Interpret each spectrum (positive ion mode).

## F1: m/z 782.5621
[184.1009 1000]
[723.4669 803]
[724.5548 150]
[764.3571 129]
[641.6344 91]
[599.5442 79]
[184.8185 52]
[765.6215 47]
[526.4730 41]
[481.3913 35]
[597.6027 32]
Best ion formula, uncertain: C44H81NO8P+. Eluted at 29.9 min.

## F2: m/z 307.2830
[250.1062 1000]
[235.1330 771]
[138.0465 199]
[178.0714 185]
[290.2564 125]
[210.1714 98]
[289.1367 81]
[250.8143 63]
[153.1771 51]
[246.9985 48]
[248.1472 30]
Neutral losses: NH3 to 290.2564. Composition C18H35N4+; not identified further. A better scan would help confirm this. Some main peaks are unassigned, so the spectrum may be mixed. Eluted at 29.5 min.

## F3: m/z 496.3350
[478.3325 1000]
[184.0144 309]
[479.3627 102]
Best ion formula, uncertain: C24H51NO7P+. Eluted at 29.4 min.

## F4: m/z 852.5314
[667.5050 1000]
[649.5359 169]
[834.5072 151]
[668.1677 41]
Likely formula C46H78NO11P ([M+H]+, ion C46H79NO11P+). A better scan would help confirm this. Eluted at 29.3 min.

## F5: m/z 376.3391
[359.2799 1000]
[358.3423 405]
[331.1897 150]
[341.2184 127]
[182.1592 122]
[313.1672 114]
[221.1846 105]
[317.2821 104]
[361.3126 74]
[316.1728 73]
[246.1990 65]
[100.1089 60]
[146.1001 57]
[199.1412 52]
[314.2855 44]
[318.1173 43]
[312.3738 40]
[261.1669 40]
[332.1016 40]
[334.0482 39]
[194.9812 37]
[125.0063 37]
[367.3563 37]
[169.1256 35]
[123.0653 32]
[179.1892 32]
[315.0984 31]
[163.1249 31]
Best ion formula, uncertain: C21H46NO4+. A better scan would help confirm this. Some main peaks are unassigned, so the spectrum may be mixed. Eluted at 29.9 min.

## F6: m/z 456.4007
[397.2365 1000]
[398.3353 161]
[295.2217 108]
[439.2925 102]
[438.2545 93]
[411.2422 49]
Composition C27H54NO4+; not identified further. A better scan would help confirm this. Some main peaks are unassigned, so the spectrum may be mixed. Eluted at 29.6 min.

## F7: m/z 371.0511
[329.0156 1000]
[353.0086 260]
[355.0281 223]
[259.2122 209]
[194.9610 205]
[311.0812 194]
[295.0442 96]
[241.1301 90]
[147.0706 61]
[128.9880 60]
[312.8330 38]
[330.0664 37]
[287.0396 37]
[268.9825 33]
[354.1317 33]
Likely metal adduct ion. A better scan would help confirm this. Eluted at 29.3 min.

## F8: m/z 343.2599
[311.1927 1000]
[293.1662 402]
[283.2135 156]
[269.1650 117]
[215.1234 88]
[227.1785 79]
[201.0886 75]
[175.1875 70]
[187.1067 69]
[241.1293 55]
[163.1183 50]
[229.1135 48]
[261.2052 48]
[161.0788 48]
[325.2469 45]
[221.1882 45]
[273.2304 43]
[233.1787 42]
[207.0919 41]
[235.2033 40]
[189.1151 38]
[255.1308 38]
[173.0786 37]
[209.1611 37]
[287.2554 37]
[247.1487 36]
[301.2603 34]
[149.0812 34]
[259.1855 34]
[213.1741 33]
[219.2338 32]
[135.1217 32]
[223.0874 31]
Composition C23H35O2+; not identified further. A better scan would help confirm this. Some main peaks are unassigned, so the spectrum may be mixed. Eluted at 29.7 min.

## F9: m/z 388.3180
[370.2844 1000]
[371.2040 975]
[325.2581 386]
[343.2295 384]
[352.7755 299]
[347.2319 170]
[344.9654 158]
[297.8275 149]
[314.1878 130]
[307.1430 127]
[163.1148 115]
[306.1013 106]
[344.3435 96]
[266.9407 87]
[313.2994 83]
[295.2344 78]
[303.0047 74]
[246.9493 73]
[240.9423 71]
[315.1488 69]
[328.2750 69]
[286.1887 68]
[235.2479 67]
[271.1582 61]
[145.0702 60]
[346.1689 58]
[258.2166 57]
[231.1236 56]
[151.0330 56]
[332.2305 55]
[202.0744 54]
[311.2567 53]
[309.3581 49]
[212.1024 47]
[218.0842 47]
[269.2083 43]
Best ion formula, uncertain: C25H42NO2+. Some main peaks are unassigned, so the spectrum may be mixed. Eluted at 29.8 min.

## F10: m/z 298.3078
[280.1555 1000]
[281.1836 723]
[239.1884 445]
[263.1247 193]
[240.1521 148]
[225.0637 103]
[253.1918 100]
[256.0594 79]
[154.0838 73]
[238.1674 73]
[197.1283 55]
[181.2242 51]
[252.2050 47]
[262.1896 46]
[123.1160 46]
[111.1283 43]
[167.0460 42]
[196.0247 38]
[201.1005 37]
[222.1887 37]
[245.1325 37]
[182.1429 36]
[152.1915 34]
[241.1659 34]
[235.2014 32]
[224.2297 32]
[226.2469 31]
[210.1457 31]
Best ion formula, uncertain: C19H40NO+. Some main peaks are unassigned, so the spectrum may be mixed. Eluted at 29.9 min.

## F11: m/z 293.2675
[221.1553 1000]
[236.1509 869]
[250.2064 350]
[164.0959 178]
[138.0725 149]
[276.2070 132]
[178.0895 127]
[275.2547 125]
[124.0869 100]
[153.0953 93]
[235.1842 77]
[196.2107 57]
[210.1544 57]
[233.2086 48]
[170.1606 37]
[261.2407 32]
Composition C17H33N4+; not identified further. A better scan would help confirm this. Some main peaks are unassigned, so the spectrum may be mixed. Eluted at 29.2 min.

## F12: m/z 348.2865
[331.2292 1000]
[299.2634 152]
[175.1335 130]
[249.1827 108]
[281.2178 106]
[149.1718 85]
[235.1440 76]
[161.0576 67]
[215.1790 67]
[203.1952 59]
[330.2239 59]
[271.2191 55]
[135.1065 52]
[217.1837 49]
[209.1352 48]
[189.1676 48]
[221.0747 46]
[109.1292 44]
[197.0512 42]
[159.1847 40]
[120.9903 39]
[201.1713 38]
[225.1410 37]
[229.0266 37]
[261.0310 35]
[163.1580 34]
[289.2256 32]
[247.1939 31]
Best ion formula, uncertain: C22H38NO2+. Some main peaks are unassigned, so the spectrum may be mixed. Eluted at 29.6 min.

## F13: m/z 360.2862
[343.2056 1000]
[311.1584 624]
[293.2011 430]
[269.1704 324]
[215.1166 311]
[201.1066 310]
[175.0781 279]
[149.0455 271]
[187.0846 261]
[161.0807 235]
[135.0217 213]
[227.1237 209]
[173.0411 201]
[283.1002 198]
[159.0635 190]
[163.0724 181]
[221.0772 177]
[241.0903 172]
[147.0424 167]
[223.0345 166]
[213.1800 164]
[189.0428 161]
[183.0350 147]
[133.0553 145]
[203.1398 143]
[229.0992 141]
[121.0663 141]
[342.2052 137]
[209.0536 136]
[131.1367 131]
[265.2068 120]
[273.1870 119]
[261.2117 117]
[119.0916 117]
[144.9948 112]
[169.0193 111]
Best ion formula, uncertain: C23H38NO2+. This ion alone may not settle the call. Some main peaks are unassigned, so the spectrum may be mixed. Eluted at 29.7 min.

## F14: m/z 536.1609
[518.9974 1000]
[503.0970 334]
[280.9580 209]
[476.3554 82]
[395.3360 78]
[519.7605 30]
Likely siloxane background ion. A better scan would help confirm this. Eluted at 29.2 min.

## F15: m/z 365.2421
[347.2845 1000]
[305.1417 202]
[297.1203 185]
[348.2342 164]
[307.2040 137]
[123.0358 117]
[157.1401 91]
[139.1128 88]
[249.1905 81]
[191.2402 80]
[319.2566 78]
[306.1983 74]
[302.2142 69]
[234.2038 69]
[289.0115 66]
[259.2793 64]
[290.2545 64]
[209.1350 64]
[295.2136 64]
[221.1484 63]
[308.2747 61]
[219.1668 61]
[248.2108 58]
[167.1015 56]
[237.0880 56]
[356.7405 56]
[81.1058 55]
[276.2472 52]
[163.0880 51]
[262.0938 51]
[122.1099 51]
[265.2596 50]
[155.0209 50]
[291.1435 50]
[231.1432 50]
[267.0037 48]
Best ion formula, uncertain: C23H34NaO2+. This ion alone may not settle the call. Some main peaks are unassigned, so the spectrum may be mixed. Eluted at 29.9 min.

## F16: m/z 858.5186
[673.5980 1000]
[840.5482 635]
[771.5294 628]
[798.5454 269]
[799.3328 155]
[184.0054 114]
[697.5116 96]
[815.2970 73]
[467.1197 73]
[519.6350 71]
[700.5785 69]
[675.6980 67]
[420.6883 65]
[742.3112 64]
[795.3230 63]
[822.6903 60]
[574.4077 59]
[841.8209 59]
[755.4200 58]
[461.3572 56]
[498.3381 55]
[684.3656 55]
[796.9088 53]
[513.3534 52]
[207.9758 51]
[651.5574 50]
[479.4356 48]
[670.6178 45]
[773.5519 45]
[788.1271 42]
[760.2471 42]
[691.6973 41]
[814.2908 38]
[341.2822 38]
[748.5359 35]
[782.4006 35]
Composition C46H78NNaO10P+; not identified further. A better scan would help confirm this. Some main peaks are unassigned, so the spectrum may be mixed. Eluted at 29.7 min.

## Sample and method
Species: Mus musculus
Study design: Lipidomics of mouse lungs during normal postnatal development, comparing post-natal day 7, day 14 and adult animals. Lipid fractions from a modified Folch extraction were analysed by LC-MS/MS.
Material: lung
Strain: C57BL/6J
Method: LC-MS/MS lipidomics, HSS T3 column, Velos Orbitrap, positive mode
Title: Lipidomics reveals dramatic lipid compositional changes in the maturing postnatal lung
